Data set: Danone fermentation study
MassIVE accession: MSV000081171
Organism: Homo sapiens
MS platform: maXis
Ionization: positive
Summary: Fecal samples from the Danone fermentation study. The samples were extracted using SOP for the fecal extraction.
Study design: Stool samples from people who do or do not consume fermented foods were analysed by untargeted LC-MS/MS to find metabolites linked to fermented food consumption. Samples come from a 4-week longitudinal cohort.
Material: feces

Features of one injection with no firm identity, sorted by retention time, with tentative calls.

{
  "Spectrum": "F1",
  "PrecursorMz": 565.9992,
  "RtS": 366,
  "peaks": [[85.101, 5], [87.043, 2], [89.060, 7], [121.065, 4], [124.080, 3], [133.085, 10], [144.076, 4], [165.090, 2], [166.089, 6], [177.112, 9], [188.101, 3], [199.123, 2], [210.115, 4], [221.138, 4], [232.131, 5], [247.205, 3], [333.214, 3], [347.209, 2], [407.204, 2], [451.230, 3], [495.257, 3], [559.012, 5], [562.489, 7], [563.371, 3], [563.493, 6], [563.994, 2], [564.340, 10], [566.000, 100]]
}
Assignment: By mass alone: 144.076 C5H10N3O2+, 89.060 C4H9O2+, 85.101 C6H13+. Possible markers: 89.060 (polyethylene glycol unit).

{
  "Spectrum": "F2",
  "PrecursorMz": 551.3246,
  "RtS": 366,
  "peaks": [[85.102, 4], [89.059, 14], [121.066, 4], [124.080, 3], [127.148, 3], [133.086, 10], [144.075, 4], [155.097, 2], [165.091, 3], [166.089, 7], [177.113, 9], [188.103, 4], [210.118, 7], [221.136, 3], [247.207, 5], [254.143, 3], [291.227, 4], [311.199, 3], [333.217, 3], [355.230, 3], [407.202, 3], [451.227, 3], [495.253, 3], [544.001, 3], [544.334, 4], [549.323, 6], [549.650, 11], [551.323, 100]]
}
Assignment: By mass alone: 127.148 C9H19+, 89.059 C4H9O2+, 85.102 C6H13+. Possible markers: 89.059 (polyethylene glycol unit).

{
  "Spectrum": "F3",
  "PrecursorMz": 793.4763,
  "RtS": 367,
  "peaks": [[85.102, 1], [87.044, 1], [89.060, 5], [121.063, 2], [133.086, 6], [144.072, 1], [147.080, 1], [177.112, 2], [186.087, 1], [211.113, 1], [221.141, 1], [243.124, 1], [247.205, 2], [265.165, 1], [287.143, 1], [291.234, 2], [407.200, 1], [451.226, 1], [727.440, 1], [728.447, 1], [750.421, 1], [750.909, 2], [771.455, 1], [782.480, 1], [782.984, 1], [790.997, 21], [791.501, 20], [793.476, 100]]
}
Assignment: By mass alone: 89.060 C4H9O2+, 85.102 C6H13+. Possible markers: 89.060 (polyethylene glycol unit).

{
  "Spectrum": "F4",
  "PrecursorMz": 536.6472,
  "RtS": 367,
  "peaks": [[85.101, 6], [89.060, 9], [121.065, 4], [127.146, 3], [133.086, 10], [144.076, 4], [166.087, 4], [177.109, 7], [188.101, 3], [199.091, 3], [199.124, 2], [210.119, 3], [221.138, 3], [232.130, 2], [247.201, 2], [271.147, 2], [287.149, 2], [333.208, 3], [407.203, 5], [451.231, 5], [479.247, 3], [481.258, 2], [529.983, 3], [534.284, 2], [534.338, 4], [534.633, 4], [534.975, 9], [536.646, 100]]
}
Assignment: By mass alone: 133.086 C6H13O3+, 89.060 C4H9O2+, 85.101 C6H13+. Possible markers: 133.086 (polyethylene glycol unit), 89.060 (polyethylene glycol unit).

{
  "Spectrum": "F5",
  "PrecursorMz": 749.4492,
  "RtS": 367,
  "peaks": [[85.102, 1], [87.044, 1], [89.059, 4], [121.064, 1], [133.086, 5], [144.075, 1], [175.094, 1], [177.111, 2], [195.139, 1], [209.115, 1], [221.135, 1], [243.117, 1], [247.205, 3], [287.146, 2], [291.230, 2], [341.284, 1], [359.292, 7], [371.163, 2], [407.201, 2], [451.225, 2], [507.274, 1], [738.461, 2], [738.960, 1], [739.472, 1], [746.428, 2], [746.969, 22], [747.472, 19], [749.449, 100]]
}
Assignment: By mass alone: 89.059 C4H9O2+, 87.044 C4H7O2+. Possible markers: 89.059 (polyethylene glycol unit).

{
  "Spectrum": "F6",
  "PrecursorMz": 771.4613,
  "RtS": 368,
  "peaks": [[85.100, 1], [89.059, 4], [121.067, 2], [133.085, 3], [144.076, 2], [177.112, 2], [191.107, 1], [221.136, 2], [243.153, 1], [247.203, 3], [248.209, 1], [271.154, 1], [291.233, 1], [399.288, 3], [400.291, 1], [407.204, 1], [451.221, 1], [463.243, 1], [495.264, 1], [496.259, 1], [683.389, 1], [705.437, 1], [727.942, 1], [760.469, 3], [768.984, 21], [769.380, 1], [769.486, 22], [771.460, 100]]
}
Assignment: By mass alone: 144.076 C5H10N3O2+, 89.059 C4H9O2+. Possible markers: 89.059 (polyethylene glycol unit).

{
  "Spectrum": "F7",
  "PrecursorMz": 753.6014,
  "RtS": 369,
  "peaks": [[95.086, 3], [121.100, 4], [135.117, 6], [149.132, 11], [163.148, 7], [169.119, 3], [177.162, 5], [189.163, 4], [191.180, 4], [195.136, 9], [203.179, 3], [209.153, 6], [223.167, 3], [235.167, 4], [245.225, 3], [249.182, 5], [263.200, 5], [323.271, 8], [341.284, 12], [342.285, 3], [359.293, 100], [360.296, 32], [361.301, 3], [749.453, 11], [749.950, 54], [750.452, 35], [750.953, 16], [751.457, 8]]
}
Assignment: The ion is C48H81O6+. Some main peaks are unassigned, so the spectrum may be mixed.

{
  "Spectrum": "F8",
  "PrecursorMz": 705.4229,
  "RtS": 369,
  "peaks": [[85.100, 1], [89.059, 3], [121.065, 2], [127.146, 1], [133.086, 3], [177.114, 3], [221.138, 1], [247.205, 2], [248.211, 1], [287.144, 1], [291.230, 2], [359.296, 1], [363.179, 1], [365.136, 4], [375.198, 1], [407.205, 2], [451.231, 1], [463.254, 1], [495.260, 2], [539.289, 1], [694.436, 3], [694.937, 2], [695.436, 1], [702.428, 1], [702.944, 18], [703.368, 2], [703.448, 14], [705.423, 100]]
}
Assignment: By mass alone: 133.086 C6H13O3+, 121.065 C8H9O+, 89.059 C4H9O2+. Possible markers: 133.086 (polyethylene glycol unit), 89.059 (polyethylene glycol unit).

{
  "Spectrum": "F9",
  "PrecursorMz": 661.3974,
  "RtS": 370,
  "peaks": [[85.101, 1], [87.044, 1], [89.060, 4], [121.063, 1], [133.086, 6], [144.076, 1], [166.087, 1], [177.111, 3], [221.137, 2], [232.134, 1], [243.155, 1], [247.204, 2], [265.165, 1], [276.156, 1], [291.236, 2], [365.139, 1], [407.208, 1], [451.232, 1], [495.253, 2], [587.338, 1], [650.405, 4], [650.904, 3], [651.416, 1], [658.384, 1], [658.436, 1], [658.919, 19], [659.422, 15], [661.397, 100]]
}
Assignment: Peaks explained: 133.086 C6H13O3+, 89.060 C4H9O2+. Tentative composition C30H61O15+.

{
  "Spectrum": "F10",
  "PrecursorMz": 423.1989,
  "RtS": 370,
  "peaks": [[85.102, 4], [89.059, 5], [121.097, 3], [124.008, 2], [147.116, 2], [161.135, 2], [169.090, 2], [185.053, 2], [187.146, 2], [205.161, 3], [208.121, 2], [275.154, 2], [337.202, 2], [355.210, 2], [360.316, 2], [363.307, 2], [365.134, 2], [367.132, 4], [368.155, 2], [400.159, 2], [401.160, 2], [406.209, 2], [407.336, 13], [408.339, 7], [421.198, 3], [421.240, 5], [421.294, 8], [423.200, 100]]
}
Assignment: Tentative composition C20H32NaO8+. A better scan would help confirm this.

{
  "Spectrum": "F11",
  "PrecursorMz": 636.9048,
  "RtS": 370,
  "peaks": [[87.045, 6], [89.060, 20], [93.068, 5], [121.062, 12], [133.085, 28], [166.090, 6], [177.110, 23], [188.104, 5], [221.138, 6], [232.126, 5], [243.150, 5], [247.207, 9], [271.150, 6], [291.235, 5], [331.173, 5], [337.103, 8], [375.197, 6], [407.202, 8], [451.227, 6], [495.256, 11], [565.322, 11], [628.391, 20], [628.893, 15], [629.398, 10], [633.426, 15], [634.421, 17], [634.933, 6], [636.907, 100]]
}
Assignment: By mass alone: 89.060 C4H9O2+, 87.045 C4H7O2+. Possible markers: 89.060 (polyethylene glycol unit).

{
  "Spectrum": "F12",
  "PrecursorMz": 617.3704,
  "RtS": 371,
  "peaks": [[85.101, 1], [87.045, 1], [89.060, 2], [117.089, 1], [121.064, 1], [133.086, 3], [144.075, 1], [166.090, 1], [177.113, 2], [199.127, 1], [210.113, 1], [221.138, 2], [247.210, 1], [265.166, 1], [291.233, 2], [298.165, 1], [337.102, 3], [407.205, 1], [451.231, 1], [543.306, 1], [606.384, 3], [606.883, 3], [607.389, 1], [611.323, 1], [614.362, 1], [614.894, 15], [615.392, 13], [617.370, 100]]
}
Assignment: By mass alone: 133.086 C6H13O3+, 89.060 C4H9O2+, 85.101 C6H13+. Possible markers: 133.086 (polyethylene glycol unit), 89.060 (polyethylene glycol unit).

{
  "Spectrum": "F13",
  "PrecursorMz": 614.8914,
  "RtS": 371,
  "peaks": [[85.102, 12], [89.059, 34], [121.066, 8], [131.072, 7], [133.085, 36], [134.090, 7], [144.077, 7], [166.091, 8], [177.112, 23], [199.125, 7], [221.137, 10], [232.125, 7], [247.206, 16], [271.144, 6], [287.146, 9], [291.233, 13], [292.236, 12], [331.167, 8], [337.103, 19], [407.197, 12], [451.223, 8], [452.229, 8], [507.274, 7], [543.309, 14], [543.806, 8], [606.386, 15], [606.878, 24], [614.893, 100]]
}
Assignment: By mass alone: 89.059 C4H9O2+, 85.102 C6H13+. Possible markers: 89.059 (polyethylene glycol unit).

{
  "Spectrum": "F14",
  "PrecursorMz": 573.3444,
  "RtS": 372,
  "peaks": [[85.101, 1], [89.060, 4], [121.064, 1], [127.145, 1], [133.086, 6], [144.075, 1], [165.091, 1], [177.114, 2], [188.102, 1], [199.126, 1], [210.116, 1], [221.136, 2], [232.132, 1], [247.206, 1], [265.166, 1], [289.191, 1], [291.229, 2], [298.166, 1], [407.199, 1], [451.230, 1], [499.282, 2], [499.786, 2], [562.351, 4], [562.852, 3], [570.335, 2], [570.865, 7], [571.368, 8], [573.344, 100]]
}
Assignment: By mass alone: 165.091 C10H13O2+, 89.060 C4H9O2+, 85.101 C6H13+. Possible markers: 89.060 (polyethylene glycol unit).

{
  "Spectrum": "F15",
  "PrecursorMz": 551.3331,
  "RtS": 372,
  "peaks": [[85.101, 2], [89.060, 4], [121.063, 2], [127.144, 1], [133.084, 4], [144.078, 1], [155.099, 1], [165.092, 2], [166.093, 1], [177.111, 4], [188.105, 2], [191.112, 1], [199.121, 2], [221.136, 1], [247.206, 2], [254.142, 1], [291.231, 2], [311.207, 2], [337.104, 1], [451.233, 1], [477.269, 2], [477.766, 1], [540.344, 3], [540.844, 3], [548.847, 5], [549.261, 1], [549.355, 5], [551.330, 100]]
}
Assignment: By mass alone: 165.092 C10H13O2+, 89.060 C4H9O2+, 85.101 C6H13+. Possible markers: 89.060 (polyethylene glycol unit).

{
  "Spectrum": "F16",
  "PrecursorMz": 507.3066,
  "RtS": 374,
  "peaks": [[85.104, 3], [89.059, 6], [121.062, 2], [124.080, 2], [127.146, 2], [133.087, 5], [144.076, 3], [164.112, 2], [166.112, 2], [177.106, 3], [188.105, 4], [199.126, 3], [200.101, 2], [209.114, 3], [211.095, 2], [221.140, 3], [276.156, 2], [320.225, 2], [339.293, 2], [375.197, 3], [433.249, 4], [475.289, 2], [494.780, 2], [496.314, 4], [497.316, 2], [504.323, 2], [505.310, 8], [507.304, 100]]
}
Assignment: By mass alone: 144.076 C5H10N3O2+, 89.059 C4H9O2+. Possible markers: 89.059 (polyethylene glycol unit).

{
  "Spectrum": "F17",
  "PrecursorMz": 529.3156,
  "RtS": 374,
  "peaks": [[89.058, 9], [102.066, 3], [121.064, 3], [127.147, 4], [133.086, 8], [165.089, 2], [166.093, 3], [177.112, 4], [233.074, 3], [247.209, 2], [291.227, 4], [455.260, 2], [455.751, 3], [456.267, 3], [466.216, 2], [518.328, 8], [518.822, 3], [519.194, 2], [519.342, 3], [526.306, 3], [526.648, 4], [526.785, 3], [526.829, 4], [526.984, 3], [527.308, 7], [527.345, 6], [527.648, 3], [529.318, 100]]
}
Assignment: Tentative composition C31H45O7+. A better scan would help confirm this.

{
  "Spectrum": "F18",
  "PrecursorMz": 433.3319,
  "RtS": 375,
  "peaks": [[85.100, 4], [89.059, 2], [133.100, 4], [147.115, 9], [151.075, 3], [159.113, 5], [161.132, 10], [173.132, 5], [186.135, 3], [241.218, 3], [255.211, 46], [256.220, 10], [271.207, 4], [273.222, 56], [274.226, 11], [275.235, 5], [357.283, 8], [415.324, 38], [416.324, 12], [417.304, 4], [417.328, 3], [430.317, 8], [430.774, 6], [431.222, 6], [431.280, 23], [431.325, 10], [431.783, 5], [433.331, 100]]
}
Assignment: The ion is C27H45O4+. A better scan would help confirm this.

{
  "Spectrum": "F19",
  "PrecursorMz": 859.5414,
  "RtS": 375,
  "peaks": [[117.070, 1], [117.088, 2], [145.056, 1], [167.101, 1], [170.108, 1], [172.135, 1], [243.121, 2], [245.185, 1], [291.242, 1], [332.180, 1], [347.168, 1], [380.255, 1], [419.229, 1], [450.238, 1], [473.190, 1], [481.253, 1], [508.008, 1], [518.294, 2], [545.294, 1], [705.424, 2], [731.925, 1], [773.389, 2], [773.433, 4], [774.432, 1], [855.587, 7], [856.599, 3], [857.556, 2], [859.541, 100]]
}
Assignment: Tentative composition C43H80NaO15+. A better scan would help confirm this.
